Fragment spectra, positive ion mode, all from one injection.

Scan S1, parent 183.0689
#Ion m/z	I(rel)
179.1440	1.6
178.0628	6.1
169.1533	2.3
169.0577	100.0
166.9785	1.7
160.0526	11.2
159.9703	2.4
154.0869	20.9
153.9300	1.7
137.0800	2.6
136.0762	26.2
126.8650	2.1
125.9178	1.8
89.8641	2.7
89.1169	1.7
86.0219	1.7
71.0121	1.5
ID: Unassigned. Retention 7.5 min.

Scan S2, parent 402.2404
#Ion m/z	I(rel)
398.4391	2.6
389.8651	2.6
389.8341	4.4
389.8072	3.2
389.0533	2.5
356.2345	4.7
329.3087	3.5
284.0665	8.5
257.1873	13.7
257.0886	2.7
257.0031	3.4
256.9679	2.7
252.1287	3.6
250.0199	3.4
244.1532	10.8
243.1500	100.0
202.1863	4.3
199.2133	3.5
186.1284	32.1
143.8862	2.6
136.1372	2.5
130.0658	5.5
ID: Ranked ion formulas (unconfirmed): C22H32N3O4+ 0.54. The first would be C22H31N3O4 as [M+H]+. Assuming C22H32N3O4+: assigned ions: 356.2345 C21H30N3O2+, 257.1873 C13H25N2O3+, 243.1500 C15H19N2O+, 186.1284 C13H16N+, 130.0658 C9H8N+. Retention 11.2 min.

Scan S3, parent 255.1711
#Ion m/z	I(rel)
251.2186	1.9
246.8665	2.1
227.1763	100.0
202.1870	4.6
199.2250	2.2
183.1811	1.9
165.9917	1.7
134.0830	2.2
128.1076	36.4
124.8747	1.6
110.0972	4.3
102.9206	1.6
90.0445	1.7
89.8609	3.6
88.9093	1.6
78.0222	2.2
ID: Best ion formula, uncertain: C13H23N2O3+. Estimated probability 0.73. Retention 10.1 min.
Peaks: 110.0972 C7H12N+; 128.1076 C7H14NO+; 227.1763 C12H23N2O2+ loss of CO

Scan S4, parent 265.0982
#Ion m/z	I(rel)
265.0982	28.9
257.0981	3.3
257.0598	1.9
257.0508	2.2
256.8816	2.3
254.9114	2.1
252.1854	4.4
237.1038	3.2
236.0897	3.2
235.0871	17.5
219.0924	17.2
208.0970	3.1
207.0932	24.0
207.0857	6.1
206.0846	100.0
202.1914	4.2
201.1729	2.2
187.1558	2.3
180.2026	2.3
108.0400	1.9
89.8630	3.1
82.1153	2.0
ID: C16H13N2O2+; most likely C16H12N2O2 as [M+H]+. No structure assigned. A better scan would help confirm this. Estimated probability 0.84. Retention 8.1 min.
Peaks: 206.0846 C14H10N2+•; 219.0924 C15H11N2+ loss of CH2O2; 235.0871 C15H11N2O+ loss of CH2O; 265.0982 precursor

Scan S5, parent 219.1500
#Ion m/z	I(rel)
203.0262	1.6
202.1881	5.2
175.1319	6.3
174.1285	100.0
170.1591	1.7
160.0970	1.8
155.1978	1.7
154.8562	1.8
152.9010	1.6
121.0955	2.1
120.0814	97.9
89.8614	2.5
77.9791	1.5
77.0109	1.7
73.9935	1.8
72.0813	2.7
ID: C13H19N2O+; most likely C13H18N2O as [M+H]+. No structure assigned. Estimated probability 0.76. Retention 9.2 min.
Peaks: 120.0814 C8H10N+ loss of C5H9NO; 174.1285 C12H16N+ loss of CH3NO

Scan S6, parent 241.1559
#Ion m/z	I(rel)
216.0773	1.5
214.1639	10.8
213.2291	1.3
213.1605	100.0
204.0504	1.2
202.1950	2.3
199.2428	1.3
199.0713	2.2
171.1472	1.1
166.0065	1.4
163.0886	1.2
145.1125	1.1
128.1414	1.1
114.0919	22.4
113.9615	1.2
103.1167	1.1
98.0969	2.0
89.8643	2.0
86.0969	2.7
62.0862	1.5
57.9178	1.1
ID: Precursor loses CO to 213.1605. Fragments with one fitting formula: 114.0919 C6H12NO+. Ranked ion formulas (unconfirmed): C12H21N2O3+ 0.45. Retention 8.9 min.

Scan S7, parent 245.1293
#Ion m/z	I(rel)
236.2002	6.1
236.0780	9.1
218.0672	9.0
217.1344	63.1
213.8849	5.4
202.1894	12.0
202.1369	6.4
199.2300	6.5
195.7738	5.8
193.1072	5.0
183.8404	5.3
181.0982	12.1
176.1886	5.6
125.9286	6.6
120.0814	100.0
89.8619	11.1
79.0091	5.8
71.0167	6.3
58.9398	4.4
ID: C14H17N2O2+; most likely C14H16N2O2 as [M+H]+. No structure assigned. Estimated probability 0.87. Retention 9.4 min.
Chance of each structure for C14H16N2O2 [M+H]+: cyclo(L-Phe-D-Pro), O=C1NC(Cc2ccccc2)C(=O)N2CCCC12 0.34; CC1C(=O)N2CCCC2C(=O)N1c1ccccc1 0.05; something else 0.61
Peaks: 120.0814 C8H10N+; 181.0982 C9H13N2O2+ loss of C5H4; 217.1344 C13H17N2O+ loss of CO

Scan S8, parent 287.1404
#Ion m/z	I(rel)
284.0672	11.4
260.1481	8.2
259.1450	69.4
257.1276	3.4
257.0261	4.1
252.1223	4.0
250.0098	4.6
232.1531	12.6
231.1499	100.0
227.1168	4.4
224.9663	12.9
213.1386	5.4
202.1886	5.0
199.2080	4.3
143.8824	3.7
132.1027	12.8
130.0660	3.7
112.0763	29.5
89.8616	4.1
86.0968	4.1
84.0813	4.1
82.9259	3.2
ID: Best ion formula, uncertain: C16H19N2O3+. Estimated probability 0.75. Retention 10.2 min.
Peaks: 84.0813 C5H10N+; 86.0968 C5H12N+; 112.0763 C6H10NO+; 132.1027 C6H14NO2+; 213.1386 C14H17N2+ loss of C2H2O3; 231.1499 C14H19N2O+ loss of C2O2; 259.1450 C15H19N2O2+ loss of CO

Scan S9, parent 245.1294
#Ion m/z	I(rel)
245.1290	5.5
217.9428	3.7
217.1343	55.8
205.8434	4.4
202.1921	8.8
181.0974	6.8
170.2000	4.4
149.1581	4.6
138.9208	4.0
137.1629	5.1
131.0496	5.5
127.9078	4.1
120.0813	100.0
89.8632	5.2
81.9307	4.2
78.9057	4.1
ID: [M+H]+ of C14H16N2O2; a weak lead is cyclo(L-Phe-D-Pro), O=C1NC(Cc2ccccc2)C(=O)N2CCCC12 or something close to it. Likely class: Carboxylic acids and derivatives. A better scan would help confirm this. Estimated probability 0.59. Retention 8.9 min.
Chance of each structure for C14H16N2O2 [M+H]+: cyclo(L-Phe-D-Pro), O=C1NC(Cc2ccccc2)C(=O)N2CCCC12 0.39; CC1C(=O)N2CCCC2C(=O)N1c1ccccc1 0.09; something else 0.52
Peaks: 120.0813 C8H10N+; 131.0496 C9H7O+; 181.0974 C9H13N2O2+ loss of C5H4; 217.1343 C13H17N2O+ loss of CO; 245.1290 precursor

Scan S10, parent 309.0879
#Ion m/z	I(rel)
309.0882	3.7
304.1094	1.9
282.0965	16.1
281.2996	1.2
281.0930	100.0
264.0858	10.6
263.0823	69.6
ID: [M+H]+ of C17H12N2O4, probably Flazin, O=C(O)c1cc2c([nH]c3ccccc32)c(-c2ccc(CO)o2)n1. Estimated probability 0.76. Retention 11.0 min.
Chance of each structure for C17H12N2O4 [M+H]+: Flazin, O=C(O)c1cc2c([nH]c3ccccc32)c(-c2ccc(CO)o2)n1 0.76; something else 0.24
Peaks: 263.0823 C16H11N2O2+ loss of CH2O2; 281.0930 C16H13N2O3+ loss of CO; 309.0882 precursor

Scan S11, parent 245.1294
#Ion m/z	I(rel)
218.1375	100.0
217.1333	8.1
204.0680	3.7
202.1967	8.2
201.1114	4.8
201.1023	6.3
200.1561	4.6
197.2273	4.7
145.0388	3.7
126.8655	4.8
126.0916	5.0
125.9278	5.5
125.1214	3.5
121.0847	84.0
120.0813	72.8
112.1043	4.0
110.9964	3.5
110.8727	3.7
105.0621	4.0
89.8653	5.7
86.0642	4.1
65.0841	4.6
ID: C14H17N2O2+; most likely C14H16N2O2 as [M+H]+. No structure assigned. Much of the strong signal is not assigned to this ion. Retention 7.5 min.

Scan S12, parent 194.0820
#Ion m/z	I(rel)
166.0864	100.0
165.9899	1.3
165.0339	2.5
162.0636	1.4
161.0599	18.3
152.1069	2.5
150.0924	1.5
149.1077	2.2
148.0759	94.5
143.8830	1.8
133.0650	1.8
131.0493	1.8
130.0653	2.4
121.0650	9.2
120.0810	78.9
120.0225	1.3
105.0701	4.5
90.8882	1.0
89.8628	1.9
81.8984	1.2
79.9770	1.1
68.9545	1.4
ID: [M+H]+ of C10H11NO3, probably N-Formyl-phenylalanine, O=CNC(Cc1ccccc1)C(=O)O. Estimated probability 0.76. Retention 6.6 min.
Chance of each structure for C10H11NO3 [M+H]+: N-Formyl-phenylalanine, O=CNC(Cc1ccccc1)C(=O)O 0.76; N-formyl-2-hydroxy-3-phenylpropanamide, O=CNC(=O)C(O)Cc1ccccc1 0.03; something else 0.21
Peaks: 105.0701 C8H9+ loss of C2H3NO3; 120.0810 C8H10N+ phenylalanine immonium; 121.0650 C8H9O+ loss of C2H3NO2; 148.0759 C9H10NO+ loss of CH2O2; 166.0864 C9H12NO2+ loss of CO

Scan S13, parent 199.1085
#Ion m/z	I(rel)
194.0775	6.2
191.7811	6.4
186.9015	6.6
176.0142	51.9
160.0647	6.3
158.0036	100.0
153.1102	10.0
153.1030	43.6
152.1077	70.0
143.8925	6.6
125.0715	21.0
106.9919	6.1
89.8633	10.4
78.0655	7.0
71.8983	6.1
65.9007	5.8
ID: Best ion formula, uncertain: C9H15N2O3+. Much of the strong signal is not assigned to this ion. Retention 8.6 min.

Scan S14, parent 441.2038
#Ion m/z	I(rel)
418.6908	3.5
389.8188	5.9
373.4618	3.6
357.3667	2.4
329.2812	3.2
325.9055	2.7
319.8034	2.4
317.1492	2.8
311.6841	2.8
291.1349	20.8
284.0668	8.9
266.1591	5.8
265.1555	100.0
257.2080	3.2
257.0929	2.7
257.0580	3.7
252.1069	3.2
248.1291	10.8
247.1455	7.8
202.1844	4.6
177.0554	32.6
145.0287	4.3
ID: Tentatively Diferuloyl putrescine, COc1cc(C=CC(=O)NCCCCNC(=O)C=Cc2ccc(O)c(OC)c2)ccc1O (C24H28N2O6, [M+H]+). Estimated probability 0.55. Retention 10.3 min.
Chance of each structure for C24H28N2O6 [M+H]+: Diferuloyl putrescine, COc1cc(C=CC(=O)NCCCCNC(=O)C=Cc2ccc(O)c(OC)c2)ccc1O 0.55; COc1ccc(C=CC(=O)NCCCCNC(=O)C=Cc2ccc(OC)c(O)c2)cc1O 0.04; something else 0.41
Peaks: 145.0287 C9H5O2+; 177.0554 C10H9O3+; 247.1455 C14H19N2O2+; 248.1291 C14H18NO3+; 265.1555 C14H21N2O3+; 291.1349 C15H19N2O4+

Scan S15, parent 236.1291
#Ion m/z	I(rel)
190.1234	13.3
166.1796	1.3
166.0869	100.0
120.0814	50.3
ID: Best ion formula, uncertain: C13H18NO3+. Estimated probability 0.81. Retention 10.8 min.
Chance of each structure for C13H17NO3 [M+H]+: 2-(2-methylpropanoylamino)-3-phenylpropanoic acid, CC(C)C(=O)NC(Cc1ccccc1)C(=O)O 0.29; Phe-C4:0, CCCC(=O)NC(Cc1ccccc1)C(=O)O 0.16; something else 0.55
Peaks: 120.0814 C8H10N+; 166.0869 C9H12NO2+ loss of C4H6O; 190.1234 C12H16NO+ loss of CH2O2

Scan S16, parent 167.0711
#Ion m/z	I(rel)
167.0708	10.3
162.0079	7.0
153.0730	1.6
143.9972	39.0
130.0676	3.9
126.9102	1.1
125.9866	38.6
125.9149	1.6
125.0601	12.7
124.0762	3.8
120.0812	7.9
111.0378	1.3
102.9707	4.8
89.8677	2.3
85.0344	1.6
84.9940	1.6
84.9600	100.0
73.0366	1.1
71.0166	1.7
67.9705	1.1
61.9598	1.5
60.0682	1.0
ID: Probably not a sample metabolite as such: calcium adduct ion, CaC3H15N2O3+. Estimated probability 0.67. Retention 7.0 min.

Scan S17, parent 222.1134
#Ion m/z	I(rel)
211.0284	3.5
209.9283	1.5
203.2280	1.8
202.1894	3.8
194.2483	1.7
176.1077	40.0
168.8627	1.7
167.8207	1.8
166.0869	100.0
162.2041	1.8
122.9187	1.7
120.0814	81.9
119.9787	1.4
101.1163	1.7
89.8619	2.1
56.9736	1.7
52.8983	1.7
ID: [M+H]+ of C12H15NO3, probably 3-phenyl-2-(propanoylamino)propanoic acid, CCC(=O)NC(Cc1ccccc1)C(=O)O. Estimated probability 0.73. Retention 9.0 min.
Chance of each structure for C12H15NO3 [M+H]+: 3-phenyl-2-(propanoylamino)propanoic acid, CCC(=O)NC(Cc1ccccc1)C(=O)O 0.73; something else 0.27
Peaks: 120.0814 C8H10N+ phenylalanine immonium; 166.0869 C9H12NO2+ from *NC(Cc1ccccc1)C(=O)O; 176.1077 C11H14NO+ loss of CH2O2

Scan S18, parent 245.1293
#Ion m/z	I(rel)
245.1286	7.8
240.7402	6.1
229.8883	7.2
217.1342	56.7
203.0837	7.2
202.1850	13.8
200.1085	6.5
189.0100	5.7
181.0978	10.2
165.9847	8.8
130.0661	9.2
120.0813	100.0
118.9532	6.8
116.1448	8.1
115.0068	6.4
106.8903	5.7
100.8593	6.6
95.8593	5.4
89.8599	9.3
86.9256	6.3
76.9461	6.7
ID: [M+H]+ of C14H16N2O2; a weak lead is cyclo(L-Phe-D-Pro), O=C1NC(Cc2ccccc2)C(=O)N2CCCC12 or something close to it. Likely class: Carboxylic acids and derivatives. Estimated probability 0.63. Retention 9.7 min.
Chance of each structure for C14H16N2O2 [M+H]+: cyclo(L-Phe-D-Pro), O=C1NC(Cc2ccccc2)C(=O)N2CCCC12 0.43; CC1C(=O)N2CCCC2C(=O)N1c1ccccc1 0.05; something else 0.52
Peaks: 120.0813 C8H10N+; 130.0661 C9H8N+; 181.0978 C9H13N2O2+ loss of C5H4; 217.1342 C13H17N2O+ loss of CO; 245.1286 precursor

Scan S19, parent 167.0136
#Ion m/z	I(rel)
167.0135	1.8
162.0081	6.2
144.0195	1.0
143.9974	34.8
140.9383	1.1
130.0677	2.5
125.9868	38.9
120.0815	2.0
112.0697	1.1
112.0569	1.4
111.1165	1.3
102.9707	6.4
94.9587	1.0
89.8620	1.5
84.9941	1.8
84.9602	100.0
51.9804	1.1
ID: Likely inorganic or metal-containing ion. Estimated probability 0.80. Retention 9.6 min.

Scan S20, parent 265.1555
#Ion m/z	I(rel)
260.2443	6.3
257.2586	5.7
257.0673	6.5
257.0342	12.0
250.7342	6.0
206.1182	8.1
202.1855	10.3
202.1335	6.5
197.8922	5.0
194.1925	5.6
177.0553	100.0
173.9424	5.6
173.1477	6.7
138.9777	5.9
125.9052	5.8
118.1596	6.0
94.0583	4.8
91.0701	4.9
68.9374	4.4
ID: Best ion formula, uncertain: C14H21N2O3+. Estimated probability 0.79. Retention 10.3 min.
Chance of each structure for C14H20N2O3 [M+H]+: Feruloylputrescine, COc1cc(C=CC(=O)NCCCCN)ccc1O 0.41; something else 0.59
Peaks: 177.0553 C10H9O3+ loss of C4H12N2; 206.1182 C12H16NO2+ loss of C2H5NO

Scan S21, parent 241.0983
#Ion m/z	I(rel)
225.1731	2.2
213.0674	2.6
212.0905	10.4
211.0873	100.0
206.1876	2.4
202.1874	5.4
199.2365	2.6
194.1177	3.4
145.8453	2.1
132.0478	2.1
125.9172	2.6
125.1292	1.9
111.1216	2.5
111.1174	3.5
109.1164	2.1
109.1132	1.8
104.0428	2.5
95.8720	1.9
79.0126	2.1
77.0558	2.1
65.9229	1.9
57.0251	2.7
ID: Best ion formula, uncertain: C14H13N2O2+. A better scan would help confirm this. Estimated probability 0.76. Retention 11.8 min.
Peaks: 211.0873 C13H11N2O+ loss of CH2O

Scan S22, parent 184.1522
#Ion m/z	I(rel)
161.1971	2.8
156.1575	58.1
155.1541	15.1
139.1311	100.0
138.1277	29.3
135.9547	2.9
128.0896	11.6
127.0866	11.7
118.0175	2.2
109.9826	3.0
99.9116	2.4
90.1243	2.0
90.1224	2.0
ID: Precursor loses CO to 156.1575, CH3NO to 139.1311, C4H8 to 128.0896. Retention 6.3 min.

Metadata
Species named by the depositors: Actinobacteria
Title: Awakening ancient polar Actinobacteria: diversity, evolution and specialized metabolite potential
